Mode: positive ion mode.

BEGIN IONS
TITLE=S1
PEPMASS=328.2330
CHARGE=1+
59.050 33 C3H7O+
70.065 13
76.990 2
87.044 4 C4H7O2+
89.060 100 C4H9O2+
90.064 2
101.060 2
103.075 26 C5H11O2+
110.071 11
131.855 3
133.086 60 C6H13O3+
147.102 21 C7H15O3+
177.113 3
191.128 4
251.178 2
311.206 15 C14H31O7+ (loss of NH3)
END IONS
[M+NH4]+ of C14H30O7; best candidate, uncertain: COCCOCCOCCOCCOCCOCCOC. Likely class: Organooxygen compounds. Confidence 0.60. RT 2.7 min.
Candidates for C14H30O7 [M+NH4]+, with the chance of each: COCCOCCOCCOCCOCCOCCOC (60%); not listed (40%)

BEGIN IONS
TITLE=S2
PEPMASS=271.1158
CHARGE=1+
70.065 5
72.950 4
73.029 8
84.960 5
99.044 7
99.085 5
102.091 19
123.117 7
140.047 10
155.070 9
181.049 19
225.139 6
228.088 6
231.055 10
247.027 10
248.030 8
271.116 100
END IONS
By mass alone: 155.070 C8H11O3+, 123.117 C9H15+, 102.091 C5H12NO+, 73.029 C3H5O2+, 70.065 C4H8N+. Commonly read as 70.065 (proline immonium), though other structures fit. No formula scored well. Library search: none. RT 2.7 min.

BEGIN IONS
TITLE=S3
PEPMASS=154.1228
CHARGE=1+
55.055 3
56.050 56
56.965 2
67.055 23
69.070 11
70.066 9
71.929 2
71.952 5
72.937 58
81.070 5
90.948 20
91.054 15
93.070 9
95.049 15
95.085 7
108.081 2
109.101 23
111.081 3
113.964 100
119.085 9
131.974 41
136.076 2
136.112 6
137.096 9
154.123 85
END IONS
Composition C9H16NO+; not identified further. RT 2.6 min.

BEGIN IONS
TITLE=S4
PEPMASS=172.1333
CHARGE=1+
56.050 49 C3H6N+
57.034 5 C3H5O+
60.961 4
63.993 5
67.055 12 C5H7+
69.070 9 C5H9+
70.065 10 C4H8N+
72.045 60 C3H6NO+
83.085 11 C6H11+ (loss of C3H7NO2)
89.071 87
89.940 8
90.903 6
93.070 7 C7H9+ (loss of C2H9NO2)
95.085 10 C7H11+ (loss of C2H7NO2)
107.951 7
109.101 47 C8H13+ (loss of CH5NO2)
111.080 6 C7H11O+ (loss of C2H7NO)
112.077 5 C6H10NO+ (loss of C3H8O)
117.069 5
119.086 20 C9H11+ (loss of 2 H2O + NH3)
122.019 12
125.960 6
130.966 31
148.977 91
149.940 20
150.015 42
154.123 100 C9H16NO+ (loss of H2O)
172.133 32 C9H18NO2+ (precursor)
END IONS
[M+H]+ of C9H17NO2; best candidate, uncertain: gabapentin, NCC1(CC(=O)O)CCCCC1. Confidence 0.68. RT 2.6 min.
Candidates for C9H17NO2 [M+H]+, with the chance of each: gabapentin, NCC1(CC(=O)O)CCCCC1 (68%); not listed (32%)

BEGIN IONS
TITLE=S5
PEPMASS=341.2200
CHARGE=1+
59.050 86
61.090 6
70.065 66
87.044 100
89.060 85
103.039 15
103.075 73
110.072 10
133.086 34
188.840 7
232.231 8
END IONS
By mass alone: 133.086 C6H13O3+, 110.072 C5H8N3+, 103.075 C5H11O2+, 103.039 C4H7O3+, 89.060 C4H9O2+, 87.044 C4H7O2+, 70.065 C4H8N+, 59.050 C3H7O+. Commonly read as 133.086 (polyethylene glycol unit), 89.060 (polyethylene glycol unit), 70.065 (proline immonium), though other structures fit. No formula scored well. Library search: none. RT 2.7 min.

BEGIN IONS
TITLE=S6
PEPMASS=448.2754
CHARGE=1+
70.065 30
73.029 3
87.044 100 C4H7O2+
89.060 20 C4H9O2+
95.049 3
113.060 12 C6H9O2+
131.070 13 C6H11O3+
133.086 10 C6H13O3+
175.097 3
END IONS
Tentative composition C18H42NO11+. Confidence 0.66. RT 2.5 min.

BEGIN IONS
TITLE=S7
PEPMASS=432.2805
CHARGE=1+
70.065 3
87.044 5 C4H7O2+
89.060 100 C4H9O2+
90.063 2
131.070 2
133.086 62 C6H13O3+
177.112 16 C8H17O4+
221.138 2
415.253 9 C18H39O10+ (loss of NH3)
END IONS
Likely Nonaethylene glycol, OCCOCCOCCOCCOCCOCCOCCOCCOCCO (C18H38O10, [M+NH4]+). Confidence 0.88. RT 2.6 min.
Candidates for C18H38O10 [M+NH4]+, with the chance of each: Nonaethylene glycol, OCCOCCOCCOCCOCCOCCOCCOCCOCCO (88%); not listed (12%)

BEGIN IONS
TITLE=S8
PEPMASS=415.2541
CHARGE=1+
70.065 9
81.070 7 C6H9+
84.081 7
87.044 8 C4H7O2+
89.060 100 C4H9O2+
99.044 5 C5H7O2+
102.091 5
115.039 6 C5H7O3+
123.117 26 C9H15+
133.086 57 C6H13O3+
145.050 19 C6H9O4+
159.065 5 C7H11O4+
177.113 11 C8H17O4+
202.107 80
216.123 18
228.123 2
END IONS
Likely Nonaethylene glycol, OCCOCCOCCOCCOCCOCCOCCOCCOCCO (C18H38O10, [M+H]+). Likely class: Organooxygen compounds. Confidence 0.85. RT 2.6 min.
Candidates for C18H38O10 [M+H]+, with the chance of each: Nonaethylene glycol, OCCOCCOCCOCCOCCOCCOCCOCCOCCO (85%); not listed (15%)

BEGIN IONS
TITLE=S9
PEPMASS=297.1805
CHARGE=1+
70.065 3 C4H8N+
155.083 2
230.276 2
233.165 7 C14H21N2O+ (loss of CH2O2 + H2O)
251.177 2
261.160 44 C15H21N2O2+ (loss of 2 H2O)
262.163 3
279.170 35 C15H23N2O3+ (loss of H2O)
280.178 2
297.181 100 C15H25N2O4+ (precursor)
END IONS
Tentative composition C15H25N2O4+. This scan alone may not settle the call. Confidence 0.75. RT 2.6 min.

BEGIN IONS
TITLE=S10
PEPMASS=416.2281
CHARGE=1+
58.066 2
70.065 31 C4H8N+
81.070 7 C6H9+
84.045 3
84.081 10 C5H10N+
86.097 4
89.060 14 C4H9O2+
99.044 22 C5H7O2+
102.091 4
115.039 3
123.117 38 C9H15+
129.102 11
133.086 8 C6H13O3+
145.049 20 C6H9O4+
162.077 3
202.107 100 C9H16NO4+
216.123 21 C10H18NO4+
288.255 2
416.228 35 C20H34NO8+ (precursor)
END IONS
Ion C20H34NO8+, likely [M+H]+ of C20H33NO8; structure open. This scan alone may not settle the call. Confidence 0.88. RT 2.7 min.

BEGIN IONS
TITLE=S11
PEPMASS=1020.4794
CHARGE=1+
70.065 100 C4H8N+
83.060 2
84.045 24 C4H6NO+
101.071 49 C4H9N2O+
115.087 11 C5H11N2O+
130.050 11 C5H8NO3+
136.076 40 C8H10NO+
147.076 22 C5H11N2O3+
181.097 14 C9H13N2O2+
189.984 3
191.975 3
198.123 3
208.108 9 C10H14N3O2+
209.092 2
221.243 2
226.119 26 C10H16N3O3+
233.129 32 C13H17N2O2+
244.129 30 C10H18N3O4+
261.122 17
291.296 2
389.182 10
740.847 3
974.043 3
END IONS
Tentative composition C48H66N11O14+. Confidence 0.56. RT 2.5 min.

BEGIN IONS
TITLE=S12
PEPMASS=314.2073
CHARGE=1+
69.070 2
70.065 15 C4H8N+
86.097 100 C5H12N+
87.055 3
110.071 7 C5H8N3+
173.129 61 C8H17N2O2+
174.132 3
201.124 20 C9H17N2O3+
201.941 2
END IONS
Tentative composition C15H28N3O4+. Confidence 0.68. RT 2.5 min.

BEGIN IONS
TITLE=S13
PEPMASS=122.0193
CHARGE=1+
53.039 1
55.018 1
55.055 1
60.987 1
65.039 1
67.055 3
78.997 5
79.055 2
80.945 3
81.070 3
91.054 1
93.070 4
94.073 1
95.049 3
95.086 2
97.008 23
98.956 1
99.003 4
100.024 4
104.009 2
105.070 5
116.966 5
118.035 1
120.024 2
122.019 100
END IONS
No formula scored well. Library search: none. RT 2.6 min.

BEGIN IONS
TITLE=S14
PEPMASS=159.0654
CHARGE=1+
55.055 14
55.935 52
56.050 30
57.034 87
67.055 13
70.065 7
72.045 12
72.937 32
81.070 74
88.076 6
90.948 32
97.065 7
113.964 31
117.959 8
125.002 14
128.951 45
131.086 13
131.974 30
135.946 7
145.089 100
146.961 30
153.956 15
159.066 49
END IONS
Tentative composition C7H11O4+. RT 2.7 min.

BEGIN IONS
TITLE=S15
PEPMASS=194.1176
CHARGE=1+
58.066 16 C3H8N+
102.091 1
107.049 2
135.044 58 C8H7O2+ (loss of C3H9N)
136.048 3
149.060 1
151.039 4
176.070 2
177.091 1
194.118 100 C11H16NO2+ (precursor)
END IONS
[M]+ of C11H16NO2; best candidate, uncertain: (4-carboxyphenyl)methyl-trimethylazanium, C[N+](C)(C)Cc1ccc(C(=O)O)cc1. Confidence 0.56. RT 2.7 min.
Candidates for C11H16NO2 [M]+, with the chance of each: (4-carboxyphenyl)methyl-trimethylazanium, C[N+](C)(C)Cc1ccc(C(=O)O)cc1 (56%); (3-carboxyphenyl)methyl-trimethylazanium, C[N+](C)(C)Cc1cccc(C(=O)O)c1 (6%); not listed (38%)

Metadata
Species: Homo sapiens
Mass spectrometer: Q Exactive
Preparation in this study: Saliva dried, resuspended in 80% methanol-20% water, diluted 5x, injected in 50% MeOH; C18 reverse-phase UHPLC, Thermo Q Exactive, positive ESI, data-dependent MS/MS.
This injection: extract: 80% methanol; material: saliva; time: 16:00 h
Data set: SEED - Saliva Dataset
Keywords: saliva, human, SEED
